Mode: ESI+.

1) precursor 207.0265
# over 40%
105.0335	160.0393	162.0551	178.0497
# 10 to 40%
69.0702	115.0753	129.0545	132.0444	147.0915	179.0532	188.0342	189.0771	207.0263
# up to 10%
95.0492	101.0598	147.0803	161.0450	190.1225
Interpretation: Tentative composition C8H8NaO5+. This ion alone may not settle the call. Much of the strong signal is not assigned to this ion. Retention 77 s.

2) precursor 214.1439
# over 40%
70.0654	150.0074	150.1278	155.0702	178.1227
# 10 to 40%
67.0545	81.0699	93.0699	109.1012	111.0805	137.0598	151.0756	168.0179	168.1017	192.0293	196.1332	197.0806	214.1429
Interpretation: Likely formula C11H19NO3 ([M+H]+, ion C11H20NO3+). (p = 0.85). Retention 77 s.
Candidates for C11H16O3 [M+NH4]+, with the chance of each: Loliolide, CC1(C)CC(O)CC2(C)OC(=O)C=C12 (14%) | not listed (86%)
Annotated peaks: 67.0545: C5H7+ | 70.0654: C4H8N+ | 81.0699: C6H9+ | 93.0699: C7H9+ | 109.1012: C8H13+ | 111.0805: C7H11O+ | 137.0598: C8H9O2+ (loss of C3H11NO) | 150.1278: C10H16N+ (loss of CH2O2 + H2O) | 151.0756: C9H11O2+ (loss of C2H9NO) | 155.0702: C8H11O3+ (loss of C3H9N) | 168.1017: C9H14NO2+ (loss of C2H6O) | 178.1227: C11H16NO+ (loss of 2 H2O) | 196.1332: C11H18NO2+ (loss of H2O) | 214.1429: C11H20NO3+ precursor

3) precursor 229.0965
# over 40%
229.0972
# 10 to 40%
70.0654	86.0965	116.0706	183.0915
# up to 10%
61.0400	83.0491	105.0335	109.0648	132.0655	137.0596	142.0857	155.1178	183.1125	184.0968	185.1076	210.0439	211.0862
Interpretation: Composition C13H13N2O2+; not identified further. A better scan would help confirm this. (p = 0.93). Retention 78 s.
Candidates for C13H12N2O2 [M+H]+, with the chance of each: CC1=NC(C(=O)O)Cc2c1[nH]c1ccccc21 (9%) | 1,4,5,10-tetrahydrophenazine-1-carboxylic acid, O=C(O)C1C=CCC2=C1Nc1ccccc1N2 (8%) | not listed (83%)
Annotated peaks: 70.0654: C4H8N+ | 83.0491: C5H7O+ | 105.0335: C7H5O+ | 109.0648: C7H9O+ | 137.0596: C8H9O2+ (loss of C5H4N2) | 183.0915: C12H11N2+ (loss of CH2O2) | 185.1076: C12H13N2+ (loss of CO2) | 211.0862: C13H11N2O+ (loss of H2O) | 229.0972: C13H13N2O2+ precursor

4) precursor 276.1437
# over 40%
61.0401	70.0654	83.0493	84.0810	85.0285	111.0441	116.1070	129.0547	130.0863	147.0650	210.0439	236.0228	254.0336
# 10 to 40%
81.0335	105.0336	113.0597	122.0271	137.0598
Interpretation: Tentative composition C12H22NO6+. (p = 0.58). Retention 78 s.
Annotated peaks: 70.0654: C4H8N+ | 81.0335: C5H5O+ | 83.0493: C5H7O+ | 84.0810: C5H10N+ | 85.0285: C4H5O2+ | 105.0336: C7H5O+ | 111.0441: C6H7O2+ | 113.0597: C6H9O2+ | 116.1070: C6H14NO+ | 129.0547: C6H9O3+ | 130.0863: C6H12NO2+ | 137.0598: C8H9O2+ | 147.0650: C6H11O4+

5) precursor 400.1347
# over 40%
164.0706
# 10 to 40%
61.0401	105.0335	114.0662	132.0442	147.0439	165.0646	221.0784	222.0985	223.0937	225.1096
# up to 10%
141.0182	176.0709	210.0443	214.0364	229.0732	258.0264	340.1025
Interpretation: By mass alone: 141.0182 C6H5O4+, 114.0662 C4H8N3O+. Retention 78 s.

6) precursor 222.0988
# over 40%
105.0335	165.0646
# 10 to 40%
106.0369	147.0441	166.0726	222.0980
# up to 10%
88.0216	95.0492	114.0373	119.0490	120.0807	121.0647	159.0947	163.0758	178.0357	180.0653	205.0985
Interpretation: [M+H]+ of C9H11N5O2; best candidate, uncertain: Isosepiapterin, CCC(=O)C1=Nc2c([nH]c(N)nc2=O)NC1. (p = 0.62). Retention 79 s.
Candidates, with the chance of each: Isosepiapterin, CCC(=O)C1=Nc2c([nH]c(N)nc2=O)NC1 as [M+H]+ (62%) | Dihydrobiopterin, CC(O)C(O)C1=Nc2c([nH]c(N)nc2=O)NC1 as [M+H-H2O]+ (8%) | not listed (30%)
Annotated peaks: 165.0646: C6H7N5O+• | 166.0726: C6H8N5O+ (loss of C3H4O) | 178.0357: C6H4N5O2+ (loss of C3H8) | 222.0980: C9H12N5O2+ precursor

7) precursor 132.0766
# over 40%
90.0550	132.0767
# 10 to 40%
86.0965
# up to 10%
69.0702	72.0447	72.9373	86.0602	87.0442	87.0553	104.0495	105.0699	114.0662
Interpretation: Tentatively Creatine, CN(CC(=O)O)C(=N)N or a related isomer (C4H9N3O2, [M+H]+). Class: Carboxylic acids and derivatives. (p = 0.65). Retention 79 s.
Candidates for C4H9N3O2 [M+H]+, with the chance of each: Creatine, CN(CC(=O)O)C(=N)N (44%) | not listed (56%)
Annotated peaks: 90.0550: C3H8NO2+ (loss of CH2N2) | 132.0767: C4H10N3O2+ precursor

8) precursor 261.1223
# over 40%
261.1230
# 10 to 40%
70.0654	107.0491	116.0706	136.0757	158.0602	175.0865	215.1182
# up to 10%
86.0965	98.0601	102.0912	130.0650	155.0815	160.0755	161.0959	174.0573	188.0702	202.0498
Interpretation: Tentatively cyclo(tyrosyl-prolyl), O=C1NC(Cc2ccc(O)cc2)C(=O)N2CCCC12 or a related isomer (C14H16N2O3, [M+H]+). (p = 0.57). Retention 79 s.
Candidates, with the chance of each: cyclo(tyrosyl-prolyl), O=C1NC(Cc2ccc(O)cc2)C(=O)N2CCCC12 as [M+H]+ (57%) | tyrosyl-proline, NC(Cc1ccc(O)cc1)C(=O)N1CCCC1C(=O)O as [M+H-H2O]+ (8%) | O=C1NC2CCCN(C2=O)C1Cc1ccc(O)cc1 as [M+H]+ (4%) | not listed (31%)
Annotated peaks: 70.0654: C4H8N+ | 86.0965: C5H12N+ | 98.0601: C5H8NO+ | 102.0912: C5H12NO+ | 107.0491: C7H7O+ | 116.0706: C5H10NO2+ | 130.0650: C9H8N+ | 136.0757: C8H10NO+ | 155.0815: C7H11N2O2+ | 158.0602: C10H8NO+ | 160.0755: C10H10NO+ | 161.0959: C11H13O+ | 175.0865: C10H11N2O+ (loss of C4H6O2) | 188.0702: C11H10NO2+ (loss of C3H7NO) | 202.0498: C11H8NO3+ (loss of C3H9N) | 215.1182: C13H15N2O+ (loss of CH2O2) | 261.1230: C14H17N2O3+ precursor

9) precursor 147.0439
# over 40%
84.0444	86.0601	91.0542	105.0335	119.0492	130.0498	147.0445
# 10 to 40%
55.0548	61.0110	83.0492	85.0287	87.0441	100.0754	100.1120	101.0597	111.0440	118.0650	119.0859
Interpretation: Losses from the precursor: CO to 119.0492, C2H2O to 105.0335. By mass alone: 100.0754 C5H10NO+, 91.0542 C7H7+, 86.0601 C4H8NO+, 84.0444 C4H6NO+, 83.0492 C5H7O+, 55.0548 C4H7+. Often a marker: 91.0542 (benzyl or tropylium), 84.0444 (glutamate or glutamine fragment); isomers are possible. Retention 80 s.

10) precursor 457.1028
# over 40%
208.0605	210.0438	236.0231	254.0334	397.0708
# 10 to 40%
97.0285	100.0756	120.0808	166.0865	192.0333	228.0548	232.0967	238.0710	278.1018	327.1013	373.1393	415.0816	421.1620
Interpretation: By mass alone: 166.0865 C9H12NO2+, 120.0808 C8H10N+, 100.0756 C5H10NO+, 97.0285 C5H5O2+. Often a marker: 120.0808 (phenylalanine immonium); isomers are possible. Retention 81 s.

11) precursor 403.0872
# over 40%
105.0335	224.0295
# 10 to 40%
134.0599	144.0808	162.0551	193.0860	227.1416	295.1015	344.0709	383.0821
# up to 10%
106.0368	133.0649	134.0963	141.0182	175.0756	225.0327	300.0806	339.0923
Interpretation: Losses from the precursor: HF to 383.0821. By mass alone: 144.0808 C10H10N+, 141.0182 C6H5O4+, 134.0963 C9H12N+. Retention 81 s.

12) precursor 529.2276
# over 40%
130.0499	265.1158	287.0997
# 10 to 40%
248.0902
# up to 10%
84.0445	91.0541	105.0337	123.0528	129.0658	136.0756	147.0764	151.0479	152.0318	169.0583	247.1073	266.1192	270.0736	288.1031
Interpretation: Tentative composition C26H33N4O8+. (p = 0.80). Retention 84 s.
Annotated peaks: 84.0445: C4H6NO+ | 91.0541: C7H7+ | 129.0658: C5H9N2O2+ | 130.0499: C5H8NO3+ | 136.0756: C8H10NO+ | 147.0764: C5H11N2O3+ | 248.0902: C11H12N4O3+•

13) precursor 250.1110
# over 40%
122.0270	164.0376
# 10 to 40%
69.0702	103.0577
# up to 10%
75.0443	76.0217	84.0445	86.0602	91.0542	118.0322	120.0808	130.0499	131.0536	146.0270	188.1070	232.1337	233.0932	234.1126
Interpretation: Likely formula C10H19NO4S ([M+H]+, ion C10H20NO4S+). (p = 0.70). Retention 84 s.
Candidates for C10H19NO4S [M+H]+, with the chance of each: N-acetylfelinine*, CC(=O)NC(CSC(C)(C)CCO)C(=O)O (18%) | not listed (82%)
Annotated peaks: 69.0702: C5H9+ | 76.0217: C2H6NS+ | 84.0445: C4H6NO+ | 86.0602: C4H8NO+ | 103.0577: C5H11S+ | 118.0322: C4H8NOS+ | 120.0808: C8H10N+ | 122.0270: C3H8NO2S+ | 130.0499: C5H8NO3+ | 146.0270: C5H8NO2S+ | 164.0376: C5H10NO3S+ (loss of C5H10O)

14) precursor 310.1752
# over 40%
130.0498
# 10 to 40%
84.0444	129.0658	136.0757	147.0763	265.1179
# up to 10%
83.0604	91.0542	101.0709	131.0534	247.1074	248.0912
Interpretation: Tentative composition C15H24N3O4+. Class: Carboxylic acids and derivatives. (p = 0.89). Retention 85 s.
Annotated peaks: 84.0444: C4H6NO+ | 91.0542: C7H7+ | 129.0658: C5H9N2O2+ | 130.0498: C5H8NO3+ | 136.0757: C8H10NO+ | 147.0763: C5H11N2O3+ | 247.1074: C13H15N2O3+ (loss of C2H9NO) | 265.1179: C13H17N2O4+ (loss of C2H7N)

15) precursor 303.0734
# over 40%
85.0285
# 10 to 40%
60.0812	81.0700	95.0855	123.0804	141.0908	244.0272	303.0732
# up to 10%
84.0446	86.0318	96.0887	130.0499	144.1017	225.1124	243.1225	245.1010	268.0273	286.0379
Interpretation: By mass alone: 141.0908 C8H13O2+, 123.0804 C8H11O+, 95.0855 C7H11+, 85.0285 C4H5O2+, 81.0700 C6H9+, 60.0812 C3H10N+. Often a marker: 85.0285 (the acylcarnitine marker); isomers are possible. Retention 85 s.

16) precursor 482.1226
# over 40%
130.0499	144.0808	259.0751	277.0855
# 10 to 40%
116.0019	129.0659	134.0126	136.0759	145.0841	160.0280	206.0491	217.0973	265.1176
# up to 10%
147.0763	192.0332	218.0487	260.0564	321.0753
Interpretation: By mass alone: 147.0763 C5H11N2O3+, 144.0808 C10H10N+, 136.0759 C8H10NO+, 130.0499 C5H8NO3+, 129.0659 C5H9N2O2+. Retention 86 s.

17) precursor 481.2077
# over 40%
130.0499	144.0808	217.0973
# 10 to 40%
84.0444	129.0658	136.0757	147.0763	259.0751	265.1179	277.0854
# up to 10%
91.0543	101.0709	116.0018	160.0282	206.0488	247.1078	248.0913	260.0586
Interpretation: By mass alone: 147.0763 C5H11N2O3+, 144.0808 C10H10N+, 136.0757 C8H10NO+, 130.0499 C5H8NO3+, 129.0658 C5H9N2O2+, 91.0543 C7H7+, 84.0444 C4H6NO+. Tentative formulas, best first: C25H29N4O6+, score 0.28. Retention 87 s.

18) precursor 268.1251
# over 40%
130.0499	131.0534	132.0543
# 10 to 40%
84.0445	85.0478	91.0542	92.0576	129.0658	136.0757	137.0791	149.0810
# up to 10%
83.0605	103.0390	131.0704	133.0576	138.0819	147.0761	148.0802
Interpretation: By mass alone: 149.0810 C6H13O4+, 147.0761 C5H11N2O3+, 131.0704 C6H11O3+, 130.0499 C5H8NO3+, 129.0658 C5H9N2O2+, 103.0390 C4H7O3+, 84.0445 C4H6NO+, 83.0605 C4H7N2+. Often a marker: 84.0445 (glutamate or glutamine fragment); isomers are possible. Retention 87 s.

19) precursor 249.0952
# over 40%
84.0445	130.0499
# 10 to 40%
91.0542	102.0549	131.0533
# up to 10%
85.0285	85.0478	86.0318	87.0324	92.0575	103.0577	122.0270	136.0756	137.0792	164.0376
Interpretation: Tentative composition C13H14NO4+. The selected precursor is its M+1 isotope peak. (p = 0.72). Retention 89 s.

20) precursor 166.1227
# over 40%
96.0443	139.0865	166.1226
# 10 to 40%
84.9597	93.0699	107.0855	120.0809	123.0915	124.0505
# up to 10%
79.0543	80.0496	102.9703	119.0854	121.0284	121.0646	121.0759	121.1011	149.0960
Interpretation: Composition C10H16NO+; not identified further. (p = 0.93). Retention 90 s.
Annotated peaks: 79.0543: C6H7+ (loss of C4H9NO) | 80.0496: C5H6N+ (loss of C5H10O) | 93.0699: C7H9+ (loss of C3H7NO) | 96.0443: C5H6NO+ (loss of C5H10) | 107.0855: C8H11+ (loss of C2H5NO) | 119.0854: C9H11+ (loss of CH5NO) | 120.0809: C8H10N+ (loss of C2H6O) | 121.0646: C8H9O+ (loss of C2H7N) | 121.1011: C9H13+ (loss of CH3NO) | 149.0960: C10H13O+ (loss of NH3) | 166.1226: C10H16NO+ precursor

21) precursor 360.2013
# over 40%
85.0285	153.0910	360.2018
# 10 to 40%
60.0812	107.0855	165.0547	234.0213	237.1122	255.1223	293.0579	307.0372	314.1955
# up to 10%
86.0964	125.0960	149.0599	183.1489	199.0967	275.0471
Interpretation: Tentatively the lipid CAR 10:2;O3 (C17H29NO7, [M+H]+). (p = 0.62). Retention 90 s.
Annotated peaks: 60.0812: C3H10N+ | 85.0285: C4H5O2+ | 86.0964: C5H12N+ | 107.0855: C8H11+ | 125.0960: C8H13O+ | 149.0599: C9H9O2+ | 153.0910: C9H13O2+ | 165.0547: C9H9O3+ | 199.0967: C10H15O4+ | 255.1223: C13H19O5+ | 314.1955: C16H28NO5+ (loss of CH2O2) | 360.2018: C17H30NO7+ precursor

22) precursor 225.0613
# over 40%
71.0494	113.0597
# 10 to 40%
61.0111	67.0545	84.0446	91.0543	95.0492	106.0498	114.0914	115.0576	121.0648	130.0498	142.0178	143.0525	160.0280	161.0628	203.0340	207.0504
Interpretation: Likely formula C8H16O3S2 ([M+H]+, ion C8H17O3S2+). (p = 0.75). Retention 91 s.
Annotated peaks: 61.0111: C2H5S+ | 67.0545: C5H7+ | 71.0494: C4H7O+ | 91.0543: C7H7+ | 95.0492: C6H7O+ | 113.0597: C6H9O2+ | 115.0576: C6H11S+ | 121.0648: C8H9O+ | 143.0525: C7H11OS+ (loss of CH6O2S) | 161.0628: C7H13O2S+ (loss of CH4OS) | 207.0504: C8H15O2S2+ (loss of H2O)

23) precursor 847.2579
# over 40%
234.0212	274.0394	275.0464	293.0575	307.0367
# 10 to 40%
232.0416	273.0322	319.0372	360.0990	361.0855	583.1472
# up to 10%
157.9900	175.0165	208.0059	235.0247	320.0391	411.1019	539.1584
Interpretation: [2M+Na]+ of C15H20N6O8; best candidate, uncertain: N6-Threonylcarbamoyladenosine, CC(O)C(NC(=O)Nc1ncnc2c1ncn2C1OC(CO)C(O)C1O)C(=O)O. This ion alone may not settle the call. (p = 0.56). Retention 92 s.

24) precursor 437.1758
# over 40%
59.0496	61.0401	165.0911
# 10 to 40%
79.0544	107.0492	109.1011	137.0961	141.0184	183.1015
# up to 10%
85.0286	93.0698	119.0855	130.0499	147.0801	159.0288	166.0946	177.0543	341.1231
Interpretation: Tentative composition C17H29N2O11+. (p = 0.51). Retention 93 s.
Annotated peaks: 59.0496: C3H7O+ | 79.0544: C6H7+ | 107.0492: C7H7O+ | 109.1011: C8H13+ | 119.0855: C9H11+ | 137.0961: C9H13O+ | 141.0184: C6H5O4+ | 165.0911: C10H13O2+ | 183.1015: C10H15O3+ | 341.1231: C16H21O8+ (loss of CH8N2O3)

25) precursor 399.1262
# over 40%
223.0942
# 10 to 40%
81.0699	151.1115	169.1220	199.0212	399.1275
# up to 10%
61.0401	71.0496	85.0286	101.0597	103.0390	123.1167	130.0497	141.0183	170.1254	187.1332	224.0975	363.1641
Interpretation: Likely formula C16H24O10 ([M+Na]+, ion C16H24NaO10+). (p = 0.86). Retention 94 s.
Annotated peaks: 71.0496: C4H7O+ | 81.0699: C6H9+ | 85.0286: C4H5O2+ | 103.0390: C4H7O3+ | 123.1167: C9H15+ | 141.0183: C6H5O4+ | 151.1115: C10H15O+ | 169.1220: C10H17O2+ | 187.1332: C10H19O3+ | 199.0212: C6H8NaO6+ | 223.0942: C10H16NaO4+ | 399.1275: C16H24NaO10+ precursor

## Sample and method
Sample origin: Homo sapiens
Mass spectrometer: Q Exactive
This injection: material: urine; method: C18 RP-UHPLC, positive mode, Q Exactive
Dataset: IIN - Seed Urine Data
